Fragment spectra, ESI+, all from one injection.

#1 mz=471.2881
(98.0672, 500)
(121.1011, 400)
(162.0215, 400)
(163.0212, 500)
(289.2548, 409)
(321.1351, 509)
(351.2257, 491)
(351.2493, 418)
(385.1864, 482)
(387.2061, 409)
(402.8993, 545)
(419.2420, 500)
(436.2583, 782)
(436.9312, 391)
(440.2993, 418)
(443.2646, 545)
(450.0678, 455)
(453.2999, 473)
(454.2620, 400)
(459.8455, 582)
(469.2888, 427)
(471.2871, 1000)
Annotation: Mass differences fit NH3 to 454.2620. Low-mass fragments fit 121.1011 C9H13+. It comes off at 5.4 min.

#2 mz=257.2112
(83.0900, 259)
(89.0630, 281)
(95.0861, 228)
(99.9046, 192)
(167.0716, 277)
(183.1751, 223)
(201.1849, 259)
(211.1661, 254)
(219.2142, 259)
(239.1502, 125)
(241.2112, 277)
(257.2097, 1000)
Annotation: Ion formula C15H29O3+; adduct and structure open. Another ion of the same compound would help confirm this. Much of the strong signal is not assigned to this ion. It comes off at 6.0 min.

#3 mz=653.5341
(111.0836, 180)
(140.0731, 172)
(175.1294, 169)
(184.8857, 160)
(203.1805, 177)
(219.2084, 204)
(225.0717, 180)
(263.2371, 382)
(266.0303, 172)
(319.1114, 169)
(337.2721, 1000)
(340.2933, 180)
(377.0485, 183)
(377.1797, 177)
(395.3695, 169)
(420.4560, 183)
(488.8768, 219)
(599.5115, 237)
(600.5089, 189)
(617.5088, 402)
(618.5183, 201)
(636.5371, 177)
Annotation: Tentative composition C39H73O7+. It comes off at 8.7 min.

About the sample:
Organism or sample type: Homo sapiens
MS platform: maXis
Method: C18 positive ESI, maXis Q-TOF
Material: skin swab, Armpit
Treatment: personal products resumed
Clinical group: healthy
Time: week 9
Project: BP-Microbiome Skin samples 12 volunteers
